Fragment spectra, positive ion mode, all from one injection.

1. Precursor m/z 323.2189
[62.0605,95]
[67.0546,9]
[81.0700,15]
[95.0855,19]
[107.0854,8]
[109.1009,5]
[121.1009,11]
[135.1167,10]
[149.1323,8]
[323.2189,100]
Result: Ion formula probably C17H32NaO4+. This spectrum alone may not be enough to confirm it. Observed at 4.8 min.

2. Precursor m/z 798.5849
[145.1010,8] C11H13+
[309.2564,56] C23H33+
[310.2606,9]
[337.2522,20] C24H33O+
[355.2624,52] C24H35O2+
[356.2656,12]
[373.2734,74] C24H37O3+
[374.2762,17]
[391.2842,100] C24H39O4+
[392.2872,20]
Result: Likely 12-Ketolithocholic acid, CC(CCC(=O)O)C1CCC2C3CCC4CC(O)CCC4(C)C3CC(=O)C12C or a close isomer (C24H38O4, [2M+NH4]+). Another ion of the same compound would help confirm this. Confidence 0.72. Observed at 4.7 min.

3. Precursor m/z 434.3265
[70.0655,74]
[95.0855,52] C7H11+
[107.0855,24] C8H11+
[109.1008,20] C8H13+
[112.0874,30]
[116.0707,31]
[147.1169,22] C11H15+
[151.0755,22] C9H11O2+
[158.0921,100]
[175.1192,57]
Result: Composition C26H44NO4+; not identified further. A better scan would help confirm this. Confidence 0.98. Observed at 4.8 min.

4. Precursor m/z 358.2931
[81.0703,100] C6H9+
[90.9766,92]
[95.0855,73] C7H11+
[107.0854,64] C8H11+
[109.1012,88] C8H13+
[121.1011,69] C9H13+
[135.1165,87] C10H15+
[149.1326,88] C11H17+
[161.1326,57] C12H17+
[323.2590,78] C20H35O3+ loss of H2O + NH3
Result: Ion formula probably C20H40NO4+. A better scan would help confirm this. Confidence 0.81. Observed at 4.8 min.

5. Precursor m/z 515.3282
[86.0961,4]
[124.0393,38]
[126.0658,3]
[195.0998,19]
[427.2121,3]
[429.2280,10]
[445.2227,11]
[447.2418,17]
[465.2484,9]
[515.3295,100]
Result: Fragments with one fitting formula: 126.0658 C5H8N3O+, 86.0961 C5H12N+. Observed at 4.8 min.

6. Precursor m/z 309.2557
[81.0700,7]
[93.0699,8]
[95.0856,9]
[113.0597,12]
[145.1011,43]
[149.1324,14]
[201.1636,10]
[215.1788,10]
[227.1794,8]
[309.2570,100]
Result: Fragments with one fitting formula: 149.1324 C11H17+, 145.1011 C11H13+, 95.0856 C7H11+, 93.0699 C7H9+, 81.0700 C6H9+. Tentative formulas, best first: C23H33+ (86% of fragment height). Observed at 4.7 min.

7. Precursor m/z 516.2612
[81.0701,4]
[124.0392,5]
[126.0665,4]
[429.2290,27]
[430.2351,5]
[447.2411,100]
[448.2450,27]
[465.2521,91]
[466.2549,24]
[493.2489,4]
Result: Tentative formulas, best first: C25H42NO8S+ (87% of fragment height). Observed at 4.7 min.

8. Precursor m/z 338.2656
[81.0701,6] C6H9+
[93.0701,6] C7H9+
[95.0855,7] C7H11+
[107.0860,3] C8H11+
[121.1012,6] C9H13+
[135.1170,6] C10H15+
[149.0966,8] C10H13O+
[199.1487,3]
[320.2262,2]
[338.2670,100] C20H36NO3+ precursor
Result: Ion formula probably C20H36NO3+. Confidence 0.80. Observed at 4.8 min.

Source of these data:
Organism or sample type: Mus musculus
Mass spectrometer: Q Exactive
Study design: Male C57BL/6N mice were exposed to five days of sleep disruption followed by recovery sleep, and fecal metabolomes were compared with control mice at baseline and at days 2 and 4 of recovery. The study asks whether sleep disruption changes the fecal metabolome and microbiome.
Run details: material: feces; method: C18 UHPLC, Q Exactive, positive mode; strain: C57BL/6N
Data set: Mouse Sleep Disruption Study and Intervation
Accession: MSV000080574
